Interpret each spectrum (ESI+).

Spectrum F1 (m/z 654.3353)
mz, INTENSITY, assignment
184.0756, 5, C12H10NO+
261.0049, 4, 
266.1043, 4, C10H22NO3P2+
337.0253, 27, 
338.0304, 4, 
373.2596, 4, 
393.0912, 14, 
478.3312, 4, 
525.1324, 5, 
525.1786, 8, C25H35O8P2+ (C8H19N lost)
526.1925, 6, 
568.7023, 4, 
581.2402, 46, C29H43O8P2+ (C4H11N lost)
582.2139, 7, 
582.2529, 9, 
637.2195, 4, 
637.3047, 100, C33H51O8P2+ (NH3 lost)
638.2564, 4, 
638.3096, 42, 
639.3066, 8, 
640.3104, 4, C32H52NO8P2+ (CH2 lost)
654.3272, 10, precursor
What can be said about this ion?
Ion formula probably C33H54NO8P2+. This spectrum alone may not be enough to confirm it. Estimated probability 0.60. Retention 648 s.
Ranked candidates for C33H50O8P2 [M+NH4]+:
CC(C)(C)c1ccc(OP2(=O)OCC3(CO2)COP(=O)(Oc2ccc(C(C)(C)C)cc2C(C)(C)C)OC3)c(C(C)(C)C)c1 (30%)
none of these (70%)

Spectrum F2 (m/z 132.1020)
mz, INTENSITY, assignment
79.9968, 5, 
86.0077, 4, 
86.0963, 100, C5H12N+ (CH2O2 lost)
88.0068, 4, 
93.0018, 5, 
97.0098, 12, 
115.9624, 4, 
121.9672, 5, 
132.1017, 81, precursor
What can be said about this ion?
[M+H]+ of C6H13NO2; a weak lead is Leucine, CC(C)CC(N)C(=O)O or something close to it. Estimated probability 0.51. Retention 650 s.
Ranked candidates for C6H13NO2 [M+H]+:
Leucine, CC(C)CC(N)C(=O)O (51%)
Isoleucine, CCC(C)C(N)C(=O)O (6%)
none of these (43%)

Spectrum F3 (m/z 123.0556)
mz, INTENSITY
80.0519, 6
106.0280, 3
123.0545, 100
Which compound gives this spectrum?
Ion formula probably C6H7N2O+. This scan alone may not settle the call. Retention 655 s.

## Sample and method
Mass spectrometer: maXis
Sample metadata: run type: pooled QC
Title: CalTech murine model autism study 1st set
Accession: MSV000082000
